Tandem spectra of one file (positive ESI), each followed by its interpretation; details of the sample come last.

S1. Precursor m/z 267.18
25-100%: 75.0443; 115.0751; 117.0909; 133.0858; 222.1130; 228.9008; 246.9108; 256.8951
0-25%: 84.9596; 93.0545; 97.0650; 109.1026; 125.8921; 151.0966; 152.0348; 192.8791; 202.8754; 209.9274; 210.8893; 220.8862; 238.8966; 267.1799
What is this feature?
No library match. No formula scored well. Low-mass fragments fit 151.0966 C6H15O4+, 133.0858 C6H13O3+, 117.0909 C6H13O2+, 93.0545 C3H9O3+, 75.0443 C3H7O2+. Elutes at 0.8 min.

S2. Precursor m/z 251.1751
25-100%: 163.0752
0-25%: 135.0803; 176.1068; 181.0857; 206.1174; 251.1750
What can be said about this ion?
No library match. No formula scored well. Low-mass fragments fit 135.0803 C9H11O+. Elutes at 0.9 min.

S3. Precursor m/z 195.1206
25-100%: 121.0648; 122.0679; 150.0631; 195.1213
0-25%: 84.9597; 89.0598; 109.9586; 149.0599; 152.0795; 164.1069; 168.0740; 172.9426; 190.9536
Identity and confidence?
Ion formula C11H16NO2+; adduct and structure open. The selected precursor is its M+1 isotope peak. Elutes at 0.9 min.

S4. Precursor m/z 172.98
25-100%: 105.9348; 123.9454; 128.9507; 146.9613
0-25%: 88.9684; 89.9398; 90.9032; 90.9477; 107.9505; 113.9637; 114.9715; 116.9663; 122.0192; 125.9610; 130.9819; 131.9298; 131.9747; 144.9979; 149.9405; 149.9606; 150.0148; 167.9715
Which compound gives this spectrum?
Reads as inorganic or metal-containing ion. Estimated probability 0.80. Elutes at 0.8 min.

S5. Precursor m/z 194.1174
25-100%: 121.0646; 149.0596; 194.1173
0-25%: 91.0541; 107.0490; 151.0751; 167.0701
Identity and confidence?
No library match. No formula scored well. Low-mass fragments fit 121.0646 C8H9O+. Elutes at 0.6 min.

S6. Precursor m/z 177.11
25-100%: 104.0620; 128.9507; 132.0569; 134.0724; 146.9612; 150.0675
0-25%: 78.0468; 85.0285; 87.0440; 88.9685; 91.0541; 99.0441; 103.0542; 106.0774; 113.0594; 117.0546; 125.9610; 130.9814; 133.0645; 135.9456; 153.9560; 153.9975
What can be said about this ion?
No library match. No formula scored well. Low-mass fragments fit 117.0546 C5H9O3+. Elutes at 0.9 min.

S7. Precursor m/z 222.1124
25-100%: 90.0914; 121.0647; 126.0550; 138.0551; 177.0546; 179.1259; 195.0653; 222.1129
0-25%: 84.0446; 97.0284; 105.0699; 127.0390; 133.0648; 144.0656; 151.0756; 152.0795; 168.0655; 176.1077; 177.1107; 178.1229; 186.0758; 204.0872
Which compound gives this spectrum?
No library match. No formula scored well. Low-mass fragments fit 168.0655 C8H10NO3+, 151.0756 C9H11O2+, 144.0656 C6H10NO3+, 138.0551 C7H8NO2+, 127.0390 C6H7O3+, 126.0550 C6H8NO2+, 121.0647 C8H9O+, 105.0699 C8H9+, 97.0284 C5H5O2+, 90.0914 C4H12NO+, 84.0446 C4H6NO+. Elutes at 0.8 min.

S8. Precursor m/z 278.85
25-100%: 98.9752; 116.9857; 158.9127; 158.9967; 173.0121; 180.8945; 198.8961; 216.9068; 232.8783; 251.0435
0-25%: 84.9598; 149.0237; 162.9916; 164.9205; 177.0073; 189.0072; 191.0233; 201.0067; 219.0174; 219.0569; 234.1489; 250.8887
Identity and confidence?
Reads as inorganic or metal-containing ion. Estimated probability 0.80. Elutes at 0.7 min.

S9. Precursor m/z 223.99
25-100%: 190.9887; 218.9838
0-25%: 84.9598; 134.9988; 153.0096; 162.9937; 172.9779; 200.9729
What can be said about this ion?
Reads as metal adduct ion. Estimated probability 0.58. Elutes at 0.6 min.

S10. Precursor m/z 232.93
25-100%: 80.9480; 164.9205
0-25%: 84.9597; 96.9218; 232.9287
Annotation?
Reads as inorganic or metal-containing ion. Estimated probability 0.80. Elutes at 0.6 min.

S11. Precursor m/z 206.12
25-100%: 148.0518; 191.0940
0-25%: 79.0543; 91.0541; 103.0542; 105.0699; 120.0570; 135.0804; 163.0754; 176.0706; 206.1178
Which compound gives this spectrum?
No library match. No formula scored well. Elutes at 0.9 min.

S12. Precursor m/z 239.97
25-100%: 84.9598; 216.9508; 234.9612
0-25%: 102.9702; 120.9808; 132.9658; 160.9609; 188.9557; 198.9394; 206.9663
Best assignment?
Reads as inorganic or metal-containing ion. Estimated probability 0.80. Elutes at 0.6 min.

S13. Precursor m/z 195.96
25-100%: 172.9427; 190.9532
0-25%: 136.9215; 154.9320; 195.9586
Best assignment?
Reads as inorganic or metal-containing ion. Estimated probability 0.80. Elutes at 0.8 min.

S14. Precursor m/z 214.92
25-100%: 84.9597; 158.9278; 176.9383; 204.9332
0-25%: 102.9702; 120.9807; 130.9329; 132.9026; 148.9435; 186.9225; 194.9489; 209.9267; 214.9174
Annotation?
Reads as inorganic or metal-containing ion. Estimated probability 0.80. Elutes at 0.6 min.

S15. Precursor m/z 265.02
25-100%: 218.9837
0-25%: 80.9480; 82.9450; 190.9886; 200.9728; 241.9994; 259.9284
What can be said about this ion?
Reads as inorganic or metal-containing ion. Estimated probability 0.80. Elutes at 0.6 min.

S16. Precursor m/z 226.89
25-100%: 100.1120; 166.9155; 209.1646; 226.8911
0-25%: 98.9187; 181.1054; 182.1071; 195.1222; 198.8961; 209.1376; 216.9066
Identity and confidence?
Reads as inorganic or metal-containing ion. This scan alone may not settle the call. Estimated probability 0.77. Elutes at 0.6 min.

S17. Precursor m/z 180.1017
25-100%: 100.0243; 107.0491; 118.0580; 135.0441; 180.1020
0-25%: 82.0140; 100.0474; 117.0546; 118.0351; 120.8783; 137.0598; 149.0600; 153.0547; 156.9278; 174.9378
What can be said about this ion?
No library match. No formula scored well. Low-mass fragments fit 137.0598 C8H9O2+, 107.0491 C7H7O+. Elutes at 0.6 min.

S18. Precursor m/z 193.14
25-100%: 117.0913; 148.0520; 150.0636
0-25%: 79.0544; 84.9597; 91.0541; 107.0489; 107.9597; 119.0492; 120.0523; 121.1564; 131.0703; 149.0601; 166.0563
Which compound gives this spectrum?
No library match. No formula scored well. Elutes at 0.8 min.

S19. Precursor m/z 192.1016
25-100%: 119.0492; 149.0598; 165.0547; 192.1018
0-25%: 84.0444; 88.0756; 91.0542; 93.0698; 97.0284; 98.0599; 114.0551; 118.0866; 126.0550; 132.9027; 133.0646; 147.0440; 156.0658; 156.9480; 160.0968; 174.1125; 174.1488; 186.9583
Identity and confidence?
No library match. No formula scored well. Low-mass fragments fit 126.0550 C6H8NO2+, 118.0866 C5H12NO2+, 114.0551 C5H8NO2+, 98.0599 C5H8NO+, 93.0698 C7H9+, 91.0542 C7H7+, 84.0444 C4H6NO+. Elutes at 0.7 min.

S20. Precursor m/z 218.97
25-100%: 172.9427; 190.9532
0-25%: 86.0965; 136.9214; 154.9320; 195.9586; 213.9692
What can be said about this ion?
Reads as inorganic or metal-containing ion. Estimated probability 0.80. Elutes at 0.9 min.

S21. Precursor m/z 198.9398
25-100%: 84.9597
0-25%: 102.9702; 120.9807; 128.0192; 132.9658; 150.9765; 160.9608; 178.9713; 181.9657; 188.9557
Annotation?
Reads as inorganic or metal-containing ion. Estimated probability 0.80. Elutes at 0.6 min.

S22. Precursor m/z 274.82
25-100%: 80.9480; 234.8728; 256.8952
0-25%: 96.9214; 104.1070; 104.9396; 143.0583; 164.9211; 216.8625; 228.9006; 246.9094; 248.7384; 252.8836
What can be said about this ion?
Reads as inorganic or metal-containing ion. Estimated probability 0.65. Elutes at 0.7 min.

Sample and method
Source given for the study: environmental samples
MS platform: Q Exactive
Preparation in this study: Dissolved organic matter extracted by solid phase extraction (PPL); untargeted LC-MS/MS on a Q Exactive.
This injection: extract: solid phase extraction PPL; material: coral reef dissolved organic matter (PPL extract); setting: coral reef incubation experiment
Title: Coral reef DOM - REACTOME Hawaii 2017
Keywords: Coral, Incubation, Marine DOM
